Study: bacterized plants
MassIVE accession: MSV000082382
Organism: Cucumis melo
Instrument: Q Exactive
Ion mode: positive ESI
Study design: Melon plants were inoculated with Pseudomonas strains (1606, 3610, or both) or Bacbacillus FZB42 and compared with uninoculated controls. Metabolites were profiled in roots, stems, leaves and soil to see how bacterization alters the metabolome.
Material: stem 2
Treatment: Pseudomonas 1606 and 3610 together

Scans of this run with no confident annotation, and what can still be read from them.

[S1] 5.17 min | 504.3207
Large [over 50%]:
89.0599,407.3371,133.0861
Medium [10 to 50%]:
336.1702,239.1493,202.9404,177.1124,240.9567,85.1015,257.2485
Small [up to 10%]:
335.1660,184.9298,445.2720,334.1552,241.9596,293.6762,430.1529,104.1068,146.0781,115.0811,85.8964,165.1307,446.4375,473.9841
Likely C12-alkyl-5-ethoxy-sulfate, CCCCCCCCCCCCOCCOCCOCCOCCOCCOS(=O)(=O)O or a close isomer (C22H46O9S, [M+NH4]+). Class: Organic sulfuric acids and derivatives. Confidence 0.71.
Ranked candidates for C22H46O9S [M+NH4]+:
0.71 C12-alkyl-5-ethoxy-sulfate, CCCCCCCCCCCCOCCOCCOCCOCCOCCOS(=O)(=O)O
0.29 not listed

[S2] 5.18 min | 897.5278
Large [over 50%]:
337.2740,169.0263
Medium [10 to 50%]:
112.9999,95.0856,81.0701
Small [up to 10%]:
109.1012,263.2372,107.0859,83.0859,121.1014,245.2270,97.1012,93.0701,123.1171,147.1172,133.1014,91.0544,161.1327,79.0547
Ion C44H83O14P2+, likely [2M+H]+ of C22H41O7P; structure open. Another ion of the same compound would help confirm this. Confidence 0.73.

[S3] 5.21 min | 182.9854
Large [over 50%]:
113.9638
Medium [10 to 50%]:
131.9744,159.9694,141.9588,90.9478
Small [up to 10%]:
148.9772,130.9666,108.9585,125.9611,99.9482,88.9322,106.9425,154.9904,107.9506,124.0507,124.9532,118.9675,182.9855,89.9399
Likely inorganic or metal-containing ion. Confidence 0.80.

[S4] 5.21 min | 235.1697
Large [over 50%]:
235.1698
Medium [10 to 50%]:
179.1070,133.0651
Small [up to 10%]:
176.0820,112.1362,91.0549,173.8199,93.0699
Losses from the precursor: C4H8 to 179.1070. Ion C15H23O2+, likely [M+H]+ of C15H22O2; structure open. Confidence 0.83.

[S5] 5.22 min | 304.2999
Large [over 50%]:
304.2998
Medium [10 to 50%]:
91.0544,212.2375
Benzododecinium, CCCCCCCCCCCC[N+](C)(C)Cc1ccccc1 or a close isomer (C21H38N, [M]+). Class: Benzene and substituted derivatives. Confidence 0.97.
Ranked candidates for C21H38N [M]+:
0.97 Benzododecinium, CCCCCCCCCCCC[N+](C)(C)Cc1ccccc1
0.03 not listed

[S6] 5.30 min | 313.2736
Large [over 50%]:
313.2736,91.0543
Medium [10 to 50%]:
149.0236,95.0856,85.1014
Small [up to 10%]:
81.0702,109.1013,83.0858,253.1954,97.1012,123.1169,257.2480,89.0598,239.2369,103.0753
Likely the lipid MG 16:0 (C19H38O4, [M+H-H2O]+). Confidence 0.83.

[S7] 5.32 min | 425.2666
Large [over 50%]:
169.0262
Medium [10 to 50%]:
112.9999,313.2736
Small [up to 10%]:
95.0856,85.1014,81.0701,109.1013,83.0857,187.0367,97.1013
[M+H]+ of C20H41O7P; a weak lead is CCCCCCCCCCCCCCCC(=O)OCC(O)COP(=O)(O)OC or something close to it. Class: Glycerophospholipids. Confidence 0.62.
Ranked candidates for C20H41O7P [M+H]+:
0.62 CCCCCCCCCCCCCCCC(=O)OCC(O)COP(=O)(O)OC
0.05 CCCCCCCCCCCCCCCC(=O)OC(CO)COP(=O)(O)OC (in silico)
0.33 not listed

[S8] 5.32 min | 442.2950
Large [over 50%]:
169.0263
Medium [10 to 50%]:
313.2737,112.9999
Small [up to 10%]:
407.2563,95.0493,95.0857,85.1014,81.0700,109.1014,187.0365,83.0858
[M+NH4]+ of C20H41O7P; a weak lead is CCCCCCCCCCCCCCCC(=O)OCC(O)COP(=O)(O)OC or something close to it. Class: Glycerophospholipids. Confidence 0.54.
Ranked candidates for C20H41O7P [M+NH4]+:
0.54 CCCCCCCCCCCCCCCC(=O)OCC(O)COP(=O)(O)OC
0.03 CCCCCCCCCCCCCCCC(=O)OC(CO)COP(=O)(O)OC (in silico)
0.43 not listed

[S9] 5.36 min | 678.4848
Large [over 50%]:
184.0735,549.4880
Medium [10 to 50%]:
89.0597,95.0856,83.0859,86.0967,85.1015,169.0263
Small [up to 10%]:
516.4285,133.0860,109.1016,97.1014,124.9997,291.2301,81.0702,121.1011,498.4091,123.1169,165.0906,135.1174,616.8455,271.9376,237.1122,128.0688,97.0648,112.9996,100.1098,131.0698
Fragments with one fitting formula: 95.0856 C7H11+, 89.0597 C4H9O2+, 86.0967 C5H12N+, 85.1015 C6H13+, 83.0859 C6H11+. Often a marker: 89.0597 (polyethylene glycol unit); isomers are possible. No confident formula. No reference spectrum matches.

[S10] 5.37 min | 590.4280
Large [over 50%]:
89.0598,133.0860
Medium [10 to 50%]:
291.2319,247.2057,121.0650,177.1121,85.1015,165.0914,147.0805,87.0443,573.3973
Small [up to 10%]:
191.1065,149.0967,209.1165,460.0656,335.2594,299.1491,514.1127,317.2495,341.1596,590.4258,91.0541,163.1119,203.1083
[M+NH4]+ of C31H56O9; a weak lead is CCCCCCCCCc1ccc(OCCOCCOCCOCCOCCOCCOCCOCCO)cc1 or something close to it. Class: Phenol ethers. Confidence 0.52.
Ranked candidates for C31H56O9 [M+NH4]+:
0.30 CCCCCCCCCc1ccc(OCCOCCOCCOCCOCCOCCOCCOCCO)cc1
0.20 CCCCCCC(C)(C)c1ccc(OCCOCCOCCOCCOCCOCCOCCOCCO)cc1
0.50 not listed

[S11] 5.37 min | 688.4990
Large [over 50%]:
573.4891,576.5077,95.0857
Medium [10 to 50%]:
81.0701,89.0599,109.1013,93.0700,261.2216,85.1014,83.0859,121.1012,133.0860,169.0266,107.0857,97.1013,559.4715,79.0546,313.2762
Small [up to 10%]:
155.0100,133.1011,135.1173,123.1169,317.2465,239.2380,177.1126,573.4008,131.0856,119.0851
Best ion formula, uncertain: C37H70NO10+. The call may need more than this one scan. Confidence 0.54.

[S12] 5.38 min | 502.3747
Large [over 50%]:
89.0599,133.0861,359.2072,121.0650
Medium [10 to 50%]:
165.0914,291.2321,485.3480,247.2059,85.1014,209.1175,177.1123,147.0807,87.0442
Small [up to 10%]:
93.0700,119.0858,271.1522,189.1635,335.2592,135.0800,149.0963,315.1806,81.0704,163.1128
Losses from the precursor: NH3 to 485.3480. [M+NH4]+ of C27H48O7; a weak lead is CCCCCCCCCc1ccc(OCCOCCOCCOCCOCCOCCO)cc1 or something close to it. Class: Benzene and substituted derivatives. Confidence 0.51.
Ranked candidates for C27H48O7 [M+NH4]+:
0.21 CCCCCCC(C)(C)c1ccc(OCCOCCOCCOCCOCCOCCO)cc1
0.14 CCCCCCCCCc1ccc(OCCOCCOCCOCCOCCOCCO)cc1
0.65 not listed

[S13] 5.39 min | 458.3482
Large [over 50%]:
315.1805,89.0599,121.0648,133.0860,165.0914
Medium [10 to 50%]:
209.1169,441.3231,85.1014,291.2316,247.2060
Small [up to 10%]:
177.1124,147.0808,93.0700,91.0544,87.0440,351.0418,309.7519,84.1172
[M+NH4]+ of C25H44O6; a weak lead is CCCCCCCCCc1ccc(OCCOCCOCCOCCOCCO)cc1 or something close to it. Class: Benzene and substituted derivatives. Confidence 0.51.
Ranked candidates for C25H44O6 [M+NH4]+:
0.28 CCCCCCC(C)(C)c1ccc(OCCOCCOCCOCCOCCO)cc1
0.14 CCCCCCCCCc1ccc(OCCOCCOCCOCCOCCO)cc1
0.58 not listed

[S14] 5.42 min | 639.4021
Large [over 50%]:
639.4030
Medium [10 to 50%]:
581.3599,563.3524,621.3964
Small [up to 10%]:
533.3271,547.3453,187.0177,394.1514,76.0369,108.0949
Best ion formula, uncertain: C40H56NaO5+.

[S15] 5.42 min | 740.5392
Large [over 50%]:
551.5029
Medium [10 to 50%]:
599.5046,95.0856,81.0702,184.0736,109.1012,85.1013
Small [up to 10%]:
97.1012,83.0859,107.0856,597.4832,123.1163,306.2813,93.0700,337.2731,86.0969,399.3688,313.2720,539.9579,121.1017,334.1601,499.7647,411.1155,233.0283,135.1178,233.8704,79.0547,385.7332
Fragments with one fitting formula: 109.1012 C8H13+, 97.1012 C7H13+, 95.0856 C7H11+, 85.1013 C6H13+, 81.0702 C6H9+. No confident formula. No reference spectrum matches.

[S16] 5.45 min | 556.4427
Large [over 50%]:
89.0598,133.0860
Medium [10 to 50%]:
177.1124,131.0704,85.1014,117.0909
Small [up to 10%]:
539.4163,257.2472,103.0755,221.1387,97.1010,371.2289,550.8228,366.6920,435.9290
[M+NH4]+ of C28H58O9; a weak lead is Octaethylene glycol monododecyl ether, CCCCCCCCCCCCOCCOCCOCCOCCOCCOCCOCCOCCO or something close to it. Class: Organooxygen compounds. Confidence 0.57.
Ranked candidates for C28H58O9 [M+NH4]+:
0.57 Octaethylene glycol monododecyl ether, CCCCCCCCCCCCOCCOCCOCCOCCOCCOCCOCCOCCO
0.43 not listed

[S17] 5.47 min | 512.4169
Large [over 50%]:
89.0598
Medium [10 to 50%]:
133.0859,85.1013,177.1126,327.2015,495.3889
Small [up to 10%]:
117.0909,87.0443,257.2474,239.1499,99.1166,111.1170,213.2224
Losses from the precursor: NH3 to 495.3889. Likely Dodecylheptaglycol, CCCCCCCCCCCCOCCOCCOCCOCCOCCOCCOCCO or a close isomer (C26H54O8, [M+NH4]+). Class: Organooxygen compounds. Confidence 0.70.
Ranked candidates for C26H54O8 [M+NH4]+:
0.70 Dodecylheptaglycol, CCCCCCCCCCCCOCCOCCOCCOCCOCCOCCOCCO
0.30 not listed

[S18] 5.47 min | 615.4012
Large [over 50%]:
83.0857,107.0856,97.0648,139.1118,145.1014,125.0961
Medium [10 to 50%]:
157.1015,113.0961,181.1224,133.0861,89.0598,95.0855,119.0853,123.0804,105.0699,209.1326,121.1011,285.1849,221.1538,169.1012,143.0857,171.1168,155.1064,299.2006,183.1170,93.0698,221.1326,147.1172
Fragments with one fitting formula: 145.1014 C11H13+, 139.1118 C9H15O+, 107.0856 C8H11+, 97.0648 C6H9O+, 83.0857 C6H11+. No confident formula. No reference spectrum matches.

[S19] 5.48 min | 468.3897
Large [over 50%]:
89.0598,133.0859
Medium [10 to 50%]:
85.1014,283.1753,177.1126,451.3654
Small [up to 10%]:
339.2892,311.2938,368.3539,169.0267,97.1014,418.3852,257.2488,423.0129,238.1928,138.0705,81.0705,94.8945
Ion C24H54NO7+, likely [M+NH4]+ of C24H50O7; structure open. Class: Organooxygen compounds. Confidence 0.80.
Ranked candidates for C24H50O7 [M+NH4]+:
0.38 Hexaethylene glycol monododecyl ether, CCCCCCCCCCCCOCCOCCOCCOCCOCCOCCO
0.05 CCCCCCCCCCC(C)OCCOCCOCCOCCOCCOCCO (in silico)
0.57 not listed
